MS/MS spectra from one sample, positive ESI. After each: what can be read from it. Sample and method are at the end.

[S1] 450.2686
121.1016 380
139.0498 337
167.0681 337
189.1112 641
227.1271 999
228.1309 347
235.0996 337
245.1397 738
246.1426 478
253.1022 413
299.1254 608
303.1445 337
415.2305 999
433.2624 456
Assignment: Ion formula C21H40NO9+; adduct and structure open. A better scan would help confirm this. Eluted at 4.3 min.

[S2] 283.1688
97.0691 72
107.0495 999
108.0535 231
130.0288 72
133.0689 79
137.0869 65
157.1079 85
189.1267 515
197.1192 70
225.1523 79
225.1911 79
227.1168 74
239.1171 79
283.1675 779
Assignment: Peaks explained: 189.1267 C13H17O+, 107.0495 C7H7O+. C19H23O2+; most likely C19H22O2 as [M+H]+. No structure assigned. Eluted at 4.4 min.

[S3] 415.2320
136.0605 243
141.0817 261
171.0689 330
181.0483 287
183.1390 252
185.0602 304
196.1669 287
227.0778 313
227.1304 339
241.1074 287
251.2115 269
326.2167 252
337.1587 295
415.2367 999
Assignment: Best ion formula, uncertain: C21H35O8+. A better scan would help confirm this. Some main peaks are unassigned, so the spectrum may be mixed. Eluted at 4.4 min.

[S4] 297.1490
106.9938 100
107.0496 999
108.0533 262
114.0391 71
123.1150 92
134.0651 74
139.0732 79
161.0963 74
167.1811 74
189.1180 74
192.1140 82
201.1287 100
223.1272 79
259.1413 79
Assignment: C19H21O3+; most likely C19H20O3 as [M+H]+. No structure assigned. Eluted at 4.4 min.
Ranked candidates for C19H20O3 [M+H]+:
Platyphyllenone, O=C(C=CCCc1ccc(O)cc1)CCc1ccc(O)cc1, p=0.19
not listed, p=0.81

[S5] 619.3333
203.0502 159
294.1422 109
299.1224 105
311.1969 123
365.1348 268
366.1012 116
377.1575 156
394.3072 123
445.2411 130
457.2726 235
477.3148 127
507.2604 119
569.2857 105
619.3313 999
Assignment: Best ion formula, uncertain: C28H52NaO13+. This ion alone may not settle the call. Eluted at 4.5 min.

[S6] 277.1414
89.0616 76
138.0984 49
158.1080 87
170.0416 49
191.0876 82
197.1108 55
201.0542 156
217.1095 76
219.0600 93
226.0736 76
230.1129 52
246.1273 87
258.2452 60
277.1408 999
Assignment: Ion formula C14H22NaO4+; adduct and structure open. This ion alone may not settle the call. Eluted at 4.5 min.

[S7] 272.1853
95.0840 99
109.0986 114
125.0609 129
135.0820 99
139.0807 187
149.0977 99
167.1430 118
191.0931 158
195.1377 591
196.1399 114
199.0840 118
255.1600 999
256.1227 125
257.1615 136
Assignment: Fragment formulas: 255.1600 C14H23O4+, 195.1377 C12H19O2+, 167.1430 C11H19O+, 135.0820 C9H11O+, 125.0609 C7H9O2+, 95.0840 C7H11+. Best ion formula, uncertain: C14H26NO4+. Eluted at 4.5 min.

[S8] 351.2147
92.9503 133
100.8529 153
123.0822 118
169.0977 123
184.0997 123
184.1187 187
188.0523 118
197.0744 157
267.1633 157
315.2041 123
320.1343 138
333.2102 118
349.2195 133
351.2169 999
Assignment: Best ion formula, uncertain: C20H31O5+. A better scan would help confirm this. Some main peaks are unassigned, so the spectrum may be mixed. Eluted at 4.5 min.

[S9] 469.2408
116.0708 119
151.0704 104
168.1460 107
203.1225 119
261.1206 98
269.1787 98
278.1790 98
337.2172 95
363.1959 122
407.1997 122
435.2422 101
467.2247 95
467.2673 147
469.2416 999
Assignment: Best ion formula, uncertain: C22H38NaO9+. This ion alone may not settle the call. Eluted at 4.5 min.

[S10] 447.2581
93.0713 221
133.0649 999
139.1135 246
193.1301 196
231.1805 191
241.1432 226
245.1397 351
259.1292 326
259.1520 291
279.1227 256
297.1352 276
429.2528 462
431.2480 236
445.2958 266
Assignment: Ion formula C22H39O9+; adduct and structure open. A better scan would help confirm this. Some main peaks are unassigned, so the spectrum may be mixed. Eluted at 4.5 min.

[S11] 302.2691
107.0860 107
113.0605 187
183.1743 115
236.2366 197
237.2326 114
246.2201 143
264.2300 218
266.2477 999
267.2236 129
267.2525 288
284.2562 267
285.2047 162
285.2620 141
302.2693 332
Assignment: Fragments: 284.2562 C17H34NO2+, 266.2477 C17H32NO+, 236.2366 C16H30N+, 183.1743 C12H23O+, 113.0605 C6H9O2+, 107.0860 C8H11+. Best ion formula, uncertain: C17H36NO3+. Eluted at 4.5 min.

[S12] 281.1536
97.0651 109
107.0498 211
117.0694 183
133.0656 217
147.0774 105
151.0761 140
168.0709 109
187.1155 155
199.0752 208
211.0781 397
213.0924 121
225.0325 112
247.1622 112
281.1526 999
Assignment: Best ion formula, uncertain: C19H21O2+. A better scan would help confirm this. Eluted at 4.5 min.

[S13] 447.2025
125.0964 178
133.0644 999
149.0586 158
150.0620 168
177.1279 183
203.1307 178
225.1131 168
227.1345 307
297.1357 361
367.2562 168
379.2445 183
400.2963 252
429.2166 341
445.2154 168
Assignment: Best ion formula, uncertain: C24H31O8+. A better scan would help confirm this. Eluted at 4.6 min.

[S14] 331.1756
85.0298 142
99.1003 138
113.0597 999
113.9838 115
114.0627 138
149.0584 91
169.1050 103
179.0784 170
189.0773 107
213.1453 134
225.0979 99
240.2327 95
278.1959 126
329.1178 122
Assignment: Fragment formulas: 225.0979 C8H17O7+, 189.0773 C8H13O5+, 113.0597 C6H9O2+, 85.0298 C4H5O2+. Best ion formula, uncertain: C16H27O7+. Eluted at 4.6 min.
Ranked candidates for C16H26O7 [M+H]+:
Tetraethylene glycol dimethacrylate, C=C(C)C(=O)OCCOCCOCCOCCOC(=O)C(=C)C, p=0.38
not listed, p=0.62

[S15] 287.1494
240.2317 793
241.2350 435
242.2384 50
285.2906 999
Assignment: Best ion formula, uncertain: C14H23O6+. Some main peaks are unassigned, so the spectrum may be mixed. Eluted at 4.6 min.

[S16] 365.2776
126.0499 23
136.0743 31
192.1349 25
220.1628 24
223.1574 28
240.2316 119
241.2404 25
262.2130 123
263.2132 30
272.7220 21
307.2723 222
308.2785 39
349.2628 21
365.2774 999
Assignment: Main product ions: 262.2130 C15H29NNaO+, 240.2316 C15H30NO+. Likely Lauramidopropyl betaine, CCCCCCCCCCCC(=O)NCCC[N+](C)(C)CC(=O)[O-] or a close isomer (C19H38N2O3, [M+Na]+). Class: Carboxylic acids and derivatives. Eluted at 4.6 min.
Ranked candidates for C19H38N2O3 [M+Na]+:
Lauramidopropyl betaine, CCCCCCCCCCCC(=O)NCCC[N+](C)(C)CC(=O)[O-], p=0.90
not listed, p=0.10

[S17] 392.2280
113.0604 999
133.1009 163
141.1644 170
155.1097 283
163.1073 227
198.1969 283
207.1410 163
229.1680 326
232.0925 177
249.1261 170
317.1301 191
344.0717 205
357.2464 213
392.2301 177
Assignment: Small ions: 141.1644 C10H21+. Eluted at 4.6 min.

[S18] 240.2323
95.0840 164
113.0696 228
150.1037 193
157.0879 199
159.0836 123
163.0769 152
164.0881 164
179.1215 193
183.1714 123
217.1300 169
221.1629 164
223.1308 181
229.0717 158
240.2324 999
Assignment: Best ion formula, uncertain: C15H30NO+. A better scan would help confirm this. Some main peaks are unassigned, so the spectrum may be mixed. Eluted at 4.7 min.

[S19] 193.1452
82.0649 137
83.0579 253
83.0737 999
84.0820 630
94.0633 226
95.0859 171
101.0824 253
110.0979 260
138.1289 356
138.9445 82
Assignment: Tentative formulas, best first: C10H17N4+, score 0.59. Under C10H17N4+: assigned ions: 138.1289 C9H16N+, 110.0979 C7H12N+, 84.0820 C5H10N+. Eluted at 4.7 min.

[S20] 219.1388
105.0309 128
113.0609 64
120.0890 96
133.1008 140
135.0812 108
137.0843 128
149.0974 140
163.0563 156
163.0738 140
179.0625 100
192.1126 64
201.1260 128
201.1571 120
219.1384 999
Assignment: Best ion formula, uncertain: C14H19O2+. A better scan would help confirm this. Eluted at 4.7 min.
Ranked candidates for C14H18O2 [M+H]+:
8-ethyl-2,6-dimethyltricyclo[5.2.1.02,6]dec-8-ene-3,5-dione, CCC1=CC2CC1C1(C)C(=O)CC(=O)C21C, p=0.11
not listed, p=0.89

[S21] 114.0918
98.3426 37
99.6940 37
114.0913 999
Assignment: Ion formula C6H12NO+; adduct and structure open. A better scan would help confirm this. Eluted at 4.7 min.

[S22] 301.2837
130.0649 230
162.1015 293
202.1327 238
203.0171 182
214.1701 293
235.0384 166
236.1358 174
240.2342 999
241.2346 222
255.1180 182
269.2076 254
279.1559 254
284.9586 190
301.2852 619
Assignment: Ion formula C17H37N2O2+; adduct and structure open. A better scan would help confirm this. Some main peaks are unassigned, so the spectrum may be mixed. Eluted at 4.7 min.

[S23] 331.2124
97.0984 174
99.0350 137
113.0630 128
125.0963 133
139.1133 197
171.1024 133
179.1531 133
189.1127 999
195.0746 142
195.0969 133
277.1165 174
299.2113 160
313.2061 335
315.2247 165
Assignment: Unknown. Eluted at 4.7 min.

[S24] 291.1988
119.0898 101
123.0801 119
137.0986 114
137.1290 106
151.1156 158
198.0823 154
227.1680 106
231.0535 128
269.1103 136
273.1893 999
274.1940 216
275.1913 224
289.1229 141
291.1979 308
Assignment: Best ion formula, uncertain: C15H31O3S+. A better scan would help confirm this. Eluted at 4.7 min.

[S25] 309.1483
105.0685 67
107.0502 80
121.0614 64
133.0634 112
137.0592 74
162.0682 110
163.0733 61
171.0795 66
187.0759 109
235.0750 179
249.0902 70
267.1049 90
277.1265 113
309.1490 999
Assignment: Assigned ions: 249.0902 C17H13O2+, 235.0750 C16H11O2+, 187.0759 C12H11O2+, 137.0592 C8H9O2+, 133.0634 C9H9O+, 107.0502 C7H7O+. Best ion formula, uncertain: C20H21O3+. Eluted at 4.8 min.

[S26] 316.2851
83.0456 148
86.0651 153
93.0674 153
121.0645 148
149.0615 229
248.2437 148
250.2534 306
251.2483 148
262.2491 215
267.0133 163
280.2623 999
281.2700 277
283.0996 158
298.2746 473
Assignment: Peaks explained: 298.2746 C18H36NO2+, 280.2623 C18H34NO+. Best ion formula, uncertain: C18H38NO3+. Eluted at 4.8 min.

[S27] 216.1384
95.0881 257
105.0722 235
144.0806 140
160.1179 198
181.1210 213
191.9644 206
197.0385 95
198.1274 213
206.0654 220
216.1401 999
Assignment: Best ion formula, uncertain: C14H18NO+. A better scan would help confirm this. Eluted at 4.8 min.

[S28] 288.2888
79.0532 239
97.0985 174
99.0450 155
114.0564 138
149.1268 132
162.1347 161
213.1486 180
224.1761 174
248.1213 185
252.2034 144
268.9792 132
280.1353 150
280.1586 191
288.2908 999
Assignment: Best ion formula, uncertain: C17H38NO2+. A better scan would help confirm this. Eluted at 4.9 min.

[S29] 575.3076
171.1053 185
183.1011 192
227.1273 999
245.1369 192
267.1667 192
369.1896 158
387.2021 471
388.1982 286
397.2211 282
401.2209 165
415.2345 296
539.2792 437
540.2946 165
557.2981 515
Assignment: Best ion formula, uncertain: C28H47O12+. Eluted at 4.9 min.

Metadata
Sample origin: Homo sapiens
Instrument: maXis
Sample metadata: time: Week 9; clinical group: healthy; material: skin swab, chest; method: reverse phase C18, positive ESI, Maxis Impact II
Data set: Lululemon clothes study
